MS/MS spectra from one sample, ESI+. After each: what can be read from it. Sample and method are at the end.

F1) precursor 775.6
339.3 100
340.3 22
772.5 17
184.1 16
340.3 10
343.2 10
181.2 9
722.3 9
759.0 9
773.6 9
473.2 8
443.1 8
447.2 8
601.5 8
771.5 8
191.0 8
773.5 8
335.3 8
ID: A weak lead: SM 40:6;O3, C45H81N2O7P, [M+H-H2O]+. Retention 487 s.

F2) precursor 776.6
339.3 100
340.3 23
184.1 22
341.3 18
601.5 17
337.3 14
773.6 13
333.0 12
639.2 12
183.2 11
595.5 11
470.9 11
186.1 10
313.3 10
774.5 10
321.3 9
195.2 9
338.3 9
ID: Tentative composition C42H83NO9P+. Retention 521 s.

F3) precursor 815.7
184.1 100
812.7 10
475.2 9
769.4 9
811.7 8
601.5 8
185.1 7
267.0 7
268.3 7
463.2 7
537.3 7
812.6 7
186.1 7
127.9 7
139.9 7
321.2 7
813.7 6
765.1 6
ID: A weak lead: PC O-38:3, C46H88NO7P, [M+NH4]+. Retention 532 s.

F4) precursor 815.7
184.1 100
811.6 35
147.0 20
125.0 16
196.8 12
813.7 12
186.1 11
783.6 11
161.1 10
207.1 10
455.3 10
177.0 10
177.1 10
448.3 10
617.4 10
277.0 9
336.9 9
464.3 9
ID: Likely formula C46H88NO7P ([M+NH4]+, ion C46H92N2O7P+). Retention 597 s.

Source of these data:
Organism listed for the study: Homo sapiens
Acquired on: maXis
Preparation in this study: Samples extracted with ethyl acetate or methanol; analysed by LC-MS/MS on a maXis qTOF instrument.
This injection: extract: methanol; clinical group: cystic fibrosis
Project: Lung cysticFibrosis tandemMS
Repository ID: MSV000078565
